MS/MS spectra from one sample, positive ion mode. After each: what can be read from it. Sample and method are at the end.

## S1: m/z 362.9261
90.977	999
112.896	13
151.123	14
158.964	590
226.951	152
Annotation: Likely salt cluster ion: C5H5O10Na6+. Observed at 478 s.

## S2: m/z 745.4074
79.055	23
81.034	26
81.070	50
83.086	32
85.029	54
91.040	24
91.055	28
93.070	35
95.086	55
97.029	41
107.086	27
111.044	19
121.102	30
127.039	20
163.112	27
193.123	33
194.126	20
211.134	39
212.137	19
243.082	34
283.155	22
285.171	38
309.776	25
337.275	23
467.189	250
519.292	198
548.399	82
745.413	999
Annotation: By mass alone: 163.112 C11H15O+, 127.039 C6H7O3+, 121.102 C9H13+, 111.044 C6H7O2+, 107.086 C8H11+, 97.029 C5H5O2+, 95.086 C7H11+, 93.070 C7H9+, 91.040 C3H7O3+, 85.029 C4H5O2+, 83.086 C6H11+, 81.070 C6H9+, 81.034 C5H5O+, 79.055 C6H7+. Observed at 440 s.

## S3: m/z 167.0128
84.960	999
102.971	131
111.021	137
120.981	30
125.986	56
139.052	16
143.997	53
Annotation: Reads as inorganic or metal-containing ion. Observed at 470 s.

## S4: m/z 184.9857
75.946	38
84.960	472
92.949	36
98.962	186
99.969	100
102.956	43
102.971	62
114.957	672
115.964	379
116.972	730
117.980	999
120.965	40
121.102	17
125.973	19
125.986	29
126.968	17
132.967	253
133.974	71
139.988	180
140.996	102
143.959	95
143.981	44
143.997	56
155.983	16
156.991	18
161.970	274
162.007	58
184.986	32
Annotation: Reads as inorganic or metal-containing ion. Observed at 453 s.

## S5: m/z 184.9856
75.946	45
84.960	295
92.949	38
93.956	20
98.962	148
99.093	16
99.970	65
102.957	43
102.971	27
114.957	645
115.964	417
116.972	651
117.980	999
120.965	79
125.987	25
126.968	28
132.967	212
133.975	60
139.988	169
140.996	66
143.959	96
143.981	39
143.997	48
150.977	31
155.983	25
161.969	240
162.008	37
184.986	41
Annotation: Reads as inorganic or metal-containing ion. Observed at 480 s.

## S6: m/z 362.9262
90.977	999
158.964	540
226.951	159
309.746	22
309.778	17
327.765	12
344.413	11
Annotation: Likely salt cluster ion: C5H5O10Na6+. Observed at 485 s.

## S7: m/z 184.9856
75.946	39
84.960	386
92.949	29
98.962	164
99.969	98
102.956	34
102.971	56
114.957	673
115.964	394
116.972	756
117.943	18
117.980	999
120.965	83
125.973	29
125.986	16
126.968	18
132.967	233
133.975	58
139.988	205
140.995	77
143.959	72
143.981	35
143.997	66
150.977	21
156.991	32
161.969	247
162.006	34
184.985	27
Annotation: Reads as inorganic or metal-containing ion. Observed at 469 s.

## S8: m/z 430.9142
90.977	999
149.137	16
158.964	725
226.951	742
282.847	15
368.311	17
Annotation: Likely salt cluster ion: C6H6O12Na7+. Observed at 478 s.

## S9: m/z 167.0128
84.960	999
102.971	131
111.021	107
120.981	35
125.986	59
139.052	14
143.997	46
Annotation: Reads as inorganic or metal-containing ion. Observed at 460 s.

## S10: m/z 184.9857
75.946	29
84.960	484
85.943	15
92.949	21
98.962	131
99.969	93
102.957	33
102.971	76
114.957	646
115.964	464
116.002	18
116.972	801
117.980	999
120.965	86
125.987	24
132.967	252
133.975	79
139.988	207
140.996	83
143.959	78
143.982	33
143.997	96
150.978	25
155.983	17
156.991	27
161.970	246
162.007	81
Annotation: Reads as inorganic or metal-containing ion. Observed at 447 s.

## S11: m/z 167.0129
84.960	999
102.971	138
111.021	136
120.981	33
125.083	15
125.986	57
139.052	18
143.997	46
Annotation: Reads as inorganic or metal-containing ion. Observed at 476 s.

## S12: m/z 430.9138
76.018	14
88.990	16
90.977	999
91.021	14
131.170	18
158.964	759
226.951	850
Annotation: Likely salt cluster ion: C6H6O12Na7+. Observed at 473 s.

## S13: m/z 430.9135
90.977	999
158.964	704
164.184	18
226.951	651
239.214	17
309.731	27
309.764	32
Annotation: Likely salt cluster ion: C6H6O12Na7+. Observed at 462 s.

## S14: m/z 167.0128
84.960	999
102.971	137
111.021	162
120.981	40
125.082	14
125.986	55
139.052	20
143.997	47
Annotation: Reads as inorganic or metal-containing ion. Observed at 481 s.

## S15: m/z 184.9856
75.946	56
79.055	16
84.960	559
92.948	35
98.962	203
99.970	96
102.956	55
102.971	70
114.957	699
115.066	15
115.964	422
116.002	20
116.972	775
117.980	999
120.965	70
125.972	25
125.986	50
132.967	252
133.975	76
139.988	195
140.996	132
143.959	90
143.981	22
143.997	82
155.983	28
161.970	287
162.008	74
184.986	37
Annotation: Reads as inorganic or metal-containing ion. Observed at 442 s.

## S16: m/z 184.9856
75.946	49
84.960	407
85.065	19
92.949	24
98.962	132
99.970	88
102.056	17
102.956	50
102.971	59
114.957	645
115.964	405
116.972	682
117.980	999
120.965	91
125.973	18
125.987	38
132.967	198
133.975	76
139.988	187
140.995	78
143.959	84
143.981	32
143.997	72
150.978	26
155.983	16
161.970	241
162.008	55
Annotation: Reads as inorganic or metal-containing ion. Observed at 458 s.

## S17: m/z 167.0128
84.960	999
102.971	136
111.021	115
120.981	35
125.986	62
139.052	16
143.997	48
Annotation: Reads as inorganic or metal-containing ion. Observed at 465 s.

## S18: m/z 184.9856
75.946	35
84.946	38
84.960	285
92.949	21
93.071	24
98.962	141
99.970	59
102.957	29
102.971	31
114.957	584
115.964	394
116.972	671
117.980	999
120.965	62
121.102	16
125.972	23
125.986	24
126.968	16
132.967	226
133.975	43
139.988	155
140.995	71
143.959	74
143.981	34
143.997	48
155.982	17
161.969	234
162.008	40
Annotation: Reads as inorganic or metal-containing ion. Observed at 474 s.

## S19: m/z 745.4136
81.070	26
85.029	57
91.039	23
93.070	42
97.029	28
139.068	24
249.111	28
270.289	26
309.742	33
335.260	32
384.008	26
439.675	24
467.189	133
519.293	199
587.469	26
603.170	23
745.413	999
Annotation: Ion formula probably C39H62NaO12+. Observed at 438 s.
Peak formulas, by exact mass: 745.413 C39H62NaO12+ precursor; 519.293 C27H44NaO8+; 467.189 C21H32NaO10+; 335.260 C21H35O3+; 249.111 C12H18NaO4+; 97.029 C5H5O2+; 93.070 C7H9+; 91.039 C3H7O3+; 85.029 C4H5O2+; 81.070 C6H9+

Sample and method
Organism: Stachytarpheta cayennensis
Acquired on: Q Exactive
Run details: latitude and longitude as deposited: 21.62 N, 158.01 W; extract: methanol-water (4:1); method: C18 reverse phase, positive mode, Q Exactive; material: plant
Project: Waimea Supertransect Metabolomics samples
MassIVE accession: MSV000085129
